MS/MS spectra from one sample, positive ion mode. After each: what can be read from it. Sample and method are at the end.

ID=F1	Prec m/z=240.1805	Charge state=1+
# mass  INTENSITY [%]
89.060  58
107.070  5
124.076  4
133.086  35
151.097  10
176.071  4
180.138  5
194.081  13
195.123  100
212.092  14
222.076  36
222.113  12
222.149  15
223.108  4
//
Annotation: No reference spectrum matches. No confident formula. Fragments with one fitting formula: 151.097 C6H15O4+. Retention 1.5 min.

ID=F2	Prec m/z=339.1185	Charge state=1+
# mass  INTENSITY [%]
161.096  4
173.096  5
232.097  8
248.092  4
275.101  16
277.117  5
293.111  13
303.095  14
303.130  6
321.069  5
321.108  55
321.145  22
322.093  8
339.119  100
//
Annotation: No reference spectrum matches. No confident formula. Retention 1.5 min.

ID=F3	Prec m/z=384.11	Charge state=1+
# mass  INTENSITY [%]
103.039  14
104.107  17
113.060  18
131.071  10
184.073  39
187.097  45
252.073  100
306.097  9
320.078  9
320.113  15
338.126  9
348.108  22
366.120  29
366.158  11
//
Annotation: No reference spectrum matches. No confident formula. Fragments with one fitting formula: 113.060 C6H9O2+, 104.107 C5H14NO+, 103.039 C4H7O3+. Often a marker: 104.107 (choline); isomers are possible. Retention 2.1 min.

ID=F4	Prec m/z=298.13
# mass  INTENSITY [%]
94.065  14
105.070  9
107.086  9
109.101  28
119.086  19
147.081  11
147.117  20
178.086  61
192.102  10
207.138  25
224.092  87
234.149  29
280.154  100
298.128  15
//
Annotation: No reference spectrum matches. No confident formula. Fragments with one fitting formula: 147.117 C11H15+, 119.086 C9H11+, 109.101 C8H13+. Retention 3.2 min.

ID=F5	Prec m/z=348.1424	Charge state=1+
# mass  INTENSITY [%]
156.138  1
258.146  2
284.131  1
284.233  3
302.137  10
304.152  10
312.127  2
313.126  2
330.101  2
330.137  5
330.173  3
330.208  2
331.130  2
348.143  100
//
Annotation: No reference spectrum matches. No confident formula. Fragments with one fitting formula: 156.138 C9H18NO+. Retention 3.4 min.

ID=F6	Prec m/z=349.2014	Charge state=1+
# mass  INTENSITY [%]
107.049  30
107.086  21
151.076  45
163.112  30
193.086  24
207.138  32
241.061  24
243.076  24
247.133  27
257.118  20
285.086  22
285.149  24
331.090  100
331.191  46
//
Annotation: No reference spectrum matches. No confident formula. Fragments with one fitting formula: 163.112 C11H15O+, 151.076 C9H11O2+, 107.049 C7H7O+. Retention 4.7 min.

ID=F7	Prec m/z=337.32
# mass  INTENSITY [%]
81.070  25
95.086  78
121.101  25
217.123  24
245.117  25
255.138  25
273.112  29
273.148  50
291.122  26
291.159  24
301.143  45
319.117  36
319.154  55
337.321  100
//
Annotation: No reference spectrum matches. No confident formula. Fragments with one fitting formula: 95.086 C7H11+, 81.070 C6H9+. Retention 5.2 min.

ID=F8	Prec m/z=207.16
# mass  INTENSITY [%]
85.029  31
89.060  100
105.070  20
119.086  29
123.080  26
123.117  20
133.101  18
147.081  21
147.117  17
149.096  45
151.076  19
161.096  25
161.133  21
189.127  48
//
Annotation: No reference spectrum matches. No confident formula. Fragments with one fitting formula: 161.133 C12H17+, 149.096 C10H13O+, 89.060 C4H9O2+. Often a marker: 89.060 (polyethylene glycol unit); isomers are possible. Retention 5.3 min.

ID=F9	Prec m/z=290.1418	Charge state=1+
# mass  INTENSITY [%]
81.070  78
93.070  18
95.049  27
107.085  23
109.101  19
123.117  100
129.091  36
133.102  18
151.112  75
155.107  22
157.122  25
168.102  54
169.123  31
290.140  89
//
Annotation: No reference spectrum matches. No confident formula. Fragments with one fitting formula: 151.112 C10H15O+, 123.117 C9H15+, 81.070 C6H9+. Retention 5.4 min.

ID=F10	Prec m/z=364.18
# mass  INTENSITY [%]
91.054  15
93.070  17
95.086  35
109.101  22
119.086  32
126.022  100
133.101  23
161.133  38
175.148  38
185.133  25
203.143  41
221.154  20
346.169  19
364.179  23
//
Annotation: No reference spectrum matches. No confident formula. Fragments with one fitting formula: 161.133 C12H17+, 119.086 C9H11+, 95.086 C7H11+. Retention 5.6 min.

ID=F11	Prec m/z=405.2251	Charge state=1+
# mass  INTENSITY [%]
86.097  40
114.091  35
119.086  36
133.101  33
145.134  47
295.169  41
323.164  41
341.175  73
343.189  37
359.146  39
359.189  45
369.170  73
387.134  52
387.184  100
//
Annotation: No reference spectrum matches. No confident formula. Fragments with one fitting formula: 145.134 C7H17N2O+, 119.086 C9H11+, 86.097 C5H12N+. Often a marker: 86.097 (leucine or isoleucine immonium); isomers are possible. Retention 6.2 min.

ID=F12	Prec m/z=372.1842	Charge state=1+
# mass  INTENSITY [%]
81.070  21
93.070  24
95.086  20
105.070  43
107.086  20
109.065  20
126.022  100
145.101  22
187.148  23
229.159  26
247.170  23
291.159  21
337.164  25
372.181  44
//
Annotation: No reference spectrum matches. No confident formula. Fragments with one fitting formula: 105.070 C8H9+, 93.070 C7H9+, 81.070 C6H9+. Retention 6.2 min.

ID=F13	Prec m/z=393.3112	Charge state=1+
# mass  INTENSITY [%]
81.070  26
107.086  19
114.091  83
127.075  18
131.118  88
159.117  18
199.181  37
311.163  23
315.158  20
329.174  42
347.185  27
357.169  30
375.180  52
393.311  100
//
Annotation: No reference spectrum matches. No confident formula. Fragments with one fitting formula: 131.118 C6H15N2O+, 114.091 C6H12NO+, 81.070 C6H9+. Retention 6.5 min.

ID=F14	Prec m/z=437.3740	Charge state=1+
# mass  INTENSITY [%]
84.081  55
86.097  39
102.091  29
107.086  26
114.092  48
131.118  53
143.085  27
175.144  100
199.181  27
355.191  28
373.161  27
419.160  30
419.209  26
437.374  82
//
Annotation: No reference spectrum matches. No confident formula. Fragments with one fitting formula: 131.118 C6H15N2O+, 114.092 C6H12NO+, 84.081 C5H10N+. Often a marker: 84.081 (lysine or pipecolate immonium); isomers are possible. Retention 6.5 min.

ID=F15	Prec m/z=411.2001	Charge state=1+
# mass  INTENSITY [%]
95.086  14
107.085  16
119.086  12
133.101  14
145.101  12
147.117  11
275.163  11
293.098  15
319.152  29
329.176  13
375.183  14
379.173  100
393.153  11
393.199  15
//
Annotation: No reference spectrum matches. No confident formula. Fragments with one fitting formula: 119.086 C9H11+, 107.085 C8H11+, 95.086 C7H11+. Retention 6.6 min.

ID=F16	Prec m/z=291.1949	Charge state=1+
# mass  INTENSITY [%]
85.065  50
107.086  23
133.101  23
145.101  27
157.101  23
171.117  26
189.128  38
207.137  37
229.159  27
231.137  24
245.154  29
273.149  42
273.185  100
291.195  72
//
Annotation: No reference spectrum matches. No confident formula. Fragments with one fitting formula: 171.117 C13H15+, 107.086 C8H11+, 85.065 C5H9O+. Retention 6.7 min.

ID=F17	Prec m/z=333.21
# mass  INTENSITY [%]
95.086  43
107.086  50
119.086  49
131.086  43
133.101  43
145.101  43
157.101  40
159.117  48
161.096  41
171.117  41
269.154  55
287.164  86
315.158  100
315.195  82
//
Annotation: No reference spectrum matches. No confident formula. Fragments with one fitting formula: 159.117 C12H15+, 119.086 C9H11+, 107.086 C8H11+. Retention 7.2 min.

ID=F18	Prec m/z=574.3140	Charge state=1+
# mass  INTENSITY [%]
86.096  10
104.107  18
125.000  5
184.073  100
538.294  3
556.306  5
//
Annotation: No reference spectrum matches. No confident formula. Fragments with one fitting formula: 104.107 C5H14NO+, 86.096 C5H12N+. Often a marker: 104.107 (choline); isomers are possible. Retention 7.4 min.

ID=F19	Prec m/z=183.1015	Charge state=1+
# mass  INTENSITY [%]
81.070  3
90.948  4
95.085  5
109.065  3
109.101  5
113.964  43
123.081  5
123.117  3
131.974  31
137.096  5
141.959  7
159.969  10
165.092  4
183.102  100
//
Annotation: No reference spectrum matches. No confident formula. Fragments with one fitting formula: 137.096 C9H13O+, 123.081 C8H11O+, 95.085 C7H11+. Retention 7.4 min.

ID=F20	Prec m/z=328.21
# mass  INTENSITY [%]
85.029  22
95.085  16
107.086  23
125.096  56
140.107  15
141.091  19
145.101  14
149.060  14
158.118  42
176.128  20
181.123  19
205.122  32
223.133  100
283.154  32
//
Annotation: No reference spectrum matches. No confident formula. Fragments with one fitting formula: 158.118 C8H16NO2+, 125.096 C8H13O+, 107.086 C8H11+. Retention 7.9 min.

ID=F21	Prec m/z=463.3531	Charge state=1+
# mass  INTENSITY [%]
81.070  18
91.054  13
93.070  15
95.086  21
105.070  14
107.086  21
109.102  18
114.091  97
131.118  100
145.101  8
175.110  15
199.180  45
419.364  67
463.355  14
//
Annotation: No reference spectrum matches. No confident formula. Fragments with one fitting formula: 131.118 C6H15N2O+, 114.091 C6H12NO+, 95.086 C7H11+. Retention 8.0 min.

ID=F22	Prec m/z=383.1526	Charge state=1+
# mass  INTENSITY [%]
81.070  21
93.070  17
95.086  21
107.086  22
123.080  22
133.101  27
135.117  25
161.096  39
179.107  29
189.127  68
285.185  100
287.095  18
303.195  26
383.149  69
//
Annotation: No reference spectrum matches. No confident formula. Fragments with one fitting formula: 135.117 C10H15+, 123.080 C8H11O+, 107.086 C8H11+. Retention 8.0 min.

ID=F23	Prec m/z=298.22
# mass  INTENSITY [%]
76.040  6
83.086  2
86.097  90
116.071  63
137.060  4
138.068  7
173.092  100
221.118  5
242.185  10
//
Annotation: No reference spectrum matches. No confident formula. Fragments with one fitting formula: 86.097 C5H12N+, 76.040 C2H6NO2+. Often a marker: 86.097 (leucine or isoleucine immonium); isomers are possible. Retention 8.1 min.

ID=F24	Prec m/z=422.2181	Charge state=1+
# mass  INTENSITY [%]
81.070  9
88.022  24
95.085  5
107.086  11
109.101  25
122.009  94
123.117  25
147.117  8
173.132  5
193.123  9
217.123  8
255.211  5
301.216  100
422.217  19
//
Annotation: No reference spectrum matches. No confident formula. Fragments with one fitting formula: 123.117 C9H15+, 109.101 C8H13+, 107.086 C8H11+. Retention 9.0 min.

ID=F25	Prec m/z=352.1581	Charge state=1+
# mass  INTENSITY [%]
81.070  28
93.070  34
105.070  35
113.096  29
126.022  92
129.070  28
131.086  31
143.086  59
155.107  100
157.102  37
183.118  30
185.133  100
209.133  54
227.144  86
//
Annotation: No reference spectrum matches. No confident formula. Fragments with one fitting formula: 155.107 C9H15O2+, 143.086 C11H11+, 105.070 C8H9+. Retention 9.1 min.

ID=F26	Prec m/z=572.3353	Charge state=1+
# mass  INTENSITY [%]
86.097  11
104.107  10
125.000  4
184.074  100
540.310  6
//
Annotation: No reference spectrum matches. No confident formula. Fragments with one fitting formula: 104.107 C5H14NO+, 86.097 C5H12N+. Retention 9.3 min.

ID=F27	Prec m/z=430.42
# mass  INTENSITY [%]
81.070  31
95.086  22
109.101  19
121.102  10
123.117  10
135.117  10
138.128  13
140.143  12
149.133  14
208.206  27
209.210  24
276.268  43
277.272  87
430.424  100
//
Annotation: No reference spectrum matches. No confident formula. Fragments with one fitting formula: 109.101 C8H13+, 95.086 C7H11+, 81.070 C6H9+. Retention 9.3 min.

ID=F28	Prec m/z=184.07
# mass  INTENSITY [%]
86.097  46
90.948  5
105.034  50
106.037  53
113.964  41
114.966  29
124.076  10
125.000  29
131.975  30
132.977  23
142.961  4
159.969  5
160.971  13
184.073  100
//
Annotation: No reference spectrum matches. No confident formula. Retention 9.7 min.

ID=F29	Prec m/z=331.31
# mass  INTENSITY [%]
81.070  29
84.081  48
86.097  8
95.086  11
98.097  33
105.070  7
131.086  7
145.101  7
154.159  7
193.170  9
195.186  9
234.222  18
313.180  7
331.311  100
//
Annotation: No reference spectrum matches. No confident formula. Fragments with one fitting formula: 98.097 C6H12N+, 84.081 C5H10N+, 81.070 C6H9+. Often a marker: 84.081 (lysine or pipecolate immonium); isomers are possible. Retention 9.8 min.

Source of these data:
Source given for the study: environmental samples
MS platform: Q Exactive
Method: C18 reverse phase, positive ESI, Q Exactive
Material: seawater dissolved organic matter
Latitude and longitude as deposited: 34.85 N, 121.44 W
Extract: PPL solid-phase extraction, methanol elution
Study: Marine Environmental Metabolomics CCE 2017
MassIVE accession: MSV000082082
